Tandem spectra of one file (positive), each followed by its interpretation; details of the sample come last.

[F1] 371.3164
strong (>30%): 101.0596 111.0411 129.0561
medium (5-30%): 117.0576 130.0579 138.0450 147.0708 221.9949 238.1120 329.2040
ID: The ion is C22H43O4+. tR 10.2 min.

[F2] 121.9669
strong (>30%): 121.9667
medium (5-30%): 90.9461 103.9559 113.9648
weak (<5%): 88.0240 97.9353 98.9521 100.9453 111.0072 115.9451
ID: Likely inorganic or metal-containing ion. tR 10.3 min.

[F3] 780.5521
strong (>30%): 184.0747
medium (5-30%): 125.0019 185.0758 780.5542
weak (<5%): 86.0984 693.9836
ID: Likely formula C44H78NO8P ([M+H]+, ion C44H79NO8P+). A better scan would help confirm this. tR 10.1 min.
Assigned peaks: 184.0747 C5H15NO4P+ | 780.5542 precursor

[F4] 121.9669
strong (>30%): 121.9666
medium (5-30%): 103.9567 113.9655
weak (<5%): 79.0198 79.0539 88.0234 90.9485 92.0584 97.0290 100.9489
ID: Likely inorganic or metal-containing ion. tR 10.4 min.

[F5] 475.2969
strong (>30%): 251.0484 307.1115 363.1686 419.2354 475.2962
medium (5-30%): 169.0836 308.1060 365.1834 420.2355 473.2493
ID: Losses from the precursor: C4H8 to 419.2354. Formula: undetermined. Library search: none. tR 10.3 min.

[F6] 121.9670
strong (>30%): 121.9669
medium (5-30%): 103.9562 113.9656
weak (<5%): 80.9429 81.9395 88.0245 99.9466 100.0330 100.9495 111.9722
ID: Likely inorganic or metal-containing ion. tR 9.8 min.

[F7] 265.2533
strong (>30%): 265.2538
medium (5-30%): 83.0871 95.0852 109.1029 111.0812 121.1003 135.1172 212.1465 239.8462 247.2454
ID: The ion is C18H33O+. tR 10.3 min.

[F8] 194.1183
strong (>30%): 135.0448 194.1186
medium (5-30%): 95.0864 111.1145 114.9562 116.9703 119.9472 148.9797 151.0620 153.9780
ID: Ion formula probably C11H16NO2+. A better scan would help confirm this. tR 10.4 min.

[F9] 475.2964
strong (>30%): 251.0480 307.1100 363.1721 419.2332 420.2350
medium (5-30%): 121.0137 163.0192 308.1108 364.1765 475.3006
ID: Ion formula probably C28H44O4P+. tR 10.3 min.

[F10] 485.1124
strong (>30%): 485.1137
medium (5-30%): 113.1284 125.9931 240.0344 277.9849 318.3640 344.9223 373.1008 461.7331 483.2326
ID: Ion formula probably C23H21F3N2NaO3S+. Another ion of the same compound would help confirm this. tR 10.1 min.

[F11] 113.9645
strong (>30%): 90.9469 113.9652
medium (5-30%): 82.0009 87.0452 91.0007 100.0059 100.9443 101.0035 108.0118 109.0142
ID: Formula: undetermined. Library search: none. tR 10.2 min.

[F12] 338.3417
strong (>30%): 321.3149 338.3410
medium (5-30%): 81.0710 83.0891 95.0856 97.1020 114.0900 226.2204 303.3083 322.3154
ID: Formula: undetermined. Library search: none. tR 10.3 min.

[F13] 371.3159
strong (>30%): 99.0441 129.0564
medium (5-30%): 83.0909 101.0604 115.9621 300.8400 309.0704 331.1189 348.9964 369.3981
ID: The ion is C22H43O4+. Some main peaks are unassigned, so the spectrum may be mixed. tR 10.1 min.

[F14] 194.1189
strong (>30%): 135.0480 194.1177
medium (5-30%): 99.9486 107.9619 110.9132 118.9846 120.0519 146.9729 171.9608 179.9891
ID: Ion formula probably C11H16NO2+. A better scan would help confirm this. tR 9.9 min.

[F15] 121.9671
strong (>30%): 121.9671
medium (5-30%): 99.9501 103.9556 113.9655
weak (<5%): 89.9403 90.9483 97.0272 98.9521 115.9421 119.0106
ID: Likely inorganic or metal-containing ion. A better scan would help confirm this. tR 9.8 min.

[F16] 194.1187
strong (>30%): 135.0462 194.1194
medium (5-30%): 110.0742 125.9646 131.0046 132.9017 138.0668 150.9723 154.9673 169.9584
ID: Ion formula probably C11H16NO2+. A better scan would help confirm this. tR 9.9 min.

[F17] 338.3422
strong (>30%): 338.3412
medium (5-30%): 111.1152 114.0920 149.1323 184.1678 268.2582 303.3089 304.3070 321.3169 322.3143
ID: Losses from the precursor: NH3 to 321.3169. Formula: undetermined. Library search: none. tR 10.3 min.

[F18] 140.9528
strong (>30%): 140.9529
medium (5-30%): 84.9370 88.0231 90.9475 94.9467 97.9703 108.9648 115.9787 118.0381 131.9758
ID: Likely inorganic or metal-containing ion. tR 10.3 min.

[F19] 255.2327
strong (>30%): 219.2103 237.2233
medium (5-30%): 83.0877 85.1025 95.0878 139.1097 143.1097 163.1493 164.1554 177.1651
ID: The ion is C16H31O2+. tR 10.1 min.

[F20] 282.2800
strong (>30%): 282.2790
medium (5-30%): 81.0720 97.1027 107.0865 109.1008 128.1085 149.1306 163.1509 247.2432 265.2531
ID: Formula candidates: C18H36NO+ 0.70. The first would be C18H35NO as [M+H]+. If C18H36NO+: fragments: 265.2531 C18H33O+, 247.2432 C18H31+, 128.1085 C7H14NO+, 107.0865 C8H11+, 97.1027 C7H13+. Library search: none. tR 10.2 min.

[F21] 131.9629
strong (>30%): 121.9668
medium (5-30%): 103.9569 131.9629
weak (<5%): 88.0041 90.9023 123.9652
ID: Likely inorganic or metal-containing ion. tR 10.1 min.

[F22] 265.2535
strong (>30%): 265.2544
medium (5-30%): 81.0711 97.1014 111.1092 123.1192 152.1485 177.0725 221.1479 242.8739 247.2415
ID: Ion formula probably C18H33O+. tR 10.2 min.

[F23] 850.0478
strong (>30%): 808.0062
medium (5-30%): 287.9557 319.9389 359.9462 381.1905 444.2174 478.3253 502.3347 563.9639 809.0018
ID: Losses from the precursor: C3H6 to 808.0062. Formula: undetermined. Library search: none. tR 10.1 min.

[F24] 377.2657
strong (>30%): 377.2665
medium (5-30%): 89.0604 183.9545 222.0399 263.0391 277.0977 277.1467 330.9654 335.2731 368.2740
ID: The ion is C21H38NaO4+. Another ion of the same compound would help confirm this. tR 9.8 min.

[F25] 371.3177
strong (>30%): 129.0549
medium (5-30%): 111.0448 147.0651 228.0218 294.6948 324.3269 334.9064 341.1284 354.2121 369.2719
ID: The ion is C22H43O4+. A better scan would help confirm this. Some main peaks are unassigned, so the spectrum may be mixed. tR 10.2 min.

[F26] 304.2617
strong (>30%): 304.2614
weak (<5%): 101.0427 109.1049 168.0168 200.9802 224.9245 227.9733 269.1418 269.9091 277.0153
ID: The ion is C18H35NNaO+. Another ion of the same compound would help confirm this. tR 10.3 min.

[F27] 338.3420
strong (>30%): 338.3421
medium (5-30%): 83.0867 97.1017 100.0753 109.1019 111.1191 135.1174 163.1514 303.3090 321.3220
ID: Likely the lipid FA 22:1 amide (C22H43NO, [M+H]+). tR 10.3 min.

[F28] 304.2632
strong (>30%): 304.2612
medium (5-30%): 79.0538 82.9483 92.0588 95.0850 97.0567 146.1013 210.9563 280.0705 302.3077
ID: Ion formula probably C18H35NNaO+. Another ion of the same compound would help confirm this. tR 10.2 min.

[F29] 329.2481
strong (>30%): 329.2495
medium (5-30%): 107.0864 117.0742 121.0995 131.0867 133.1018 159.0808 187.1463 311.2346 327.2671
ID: The ion is C22H33O2+. tR 10.2 min.

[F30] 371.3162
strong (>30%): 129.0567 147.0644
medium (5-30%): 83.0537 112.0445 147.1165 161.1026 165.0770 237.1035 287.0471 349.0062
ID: Ion formula probably C22H43O4+. A better scan would help confirm this. Some main peaks are unassigned, so the spectrum may be mixed. tR 9.8 min.

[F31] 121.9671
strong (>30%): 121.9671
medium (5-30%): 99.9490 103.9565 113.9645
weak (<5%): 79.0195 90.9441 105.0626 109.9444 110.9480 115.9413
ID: Likely inorganic or metal-containing ion. A better scan would help confirm this. tR 10.3 min.

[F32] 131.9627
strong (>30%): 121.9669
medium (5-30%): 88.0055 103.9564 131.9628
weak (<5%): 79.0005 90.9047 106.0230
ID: Likely inorganic or metal-containing ion. tR 10.1 min.

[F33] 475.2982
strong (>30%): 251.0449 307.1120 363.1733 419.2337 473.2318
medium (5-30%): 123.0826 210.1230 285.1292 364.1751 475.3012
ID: Ion formula probably C28H44O4P+. tR 10.3 min.

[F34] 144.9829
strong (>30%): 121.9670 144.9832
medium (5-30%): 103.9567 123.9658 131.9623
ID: Ion formula probably C5H2N2NaS+. This spectrum alone may not be enough to confirm it. Some main peaks are unassigned, so the spectrum may be mixed. tR 10.3 min.

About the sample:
Organism or sample type: Mus musculus
Mass spectrometer: maXis 4G
This injection: extract: methanol; setting: specific-pathogen-free; dose: 10x dilution; material: peripheral blood plasma
Study: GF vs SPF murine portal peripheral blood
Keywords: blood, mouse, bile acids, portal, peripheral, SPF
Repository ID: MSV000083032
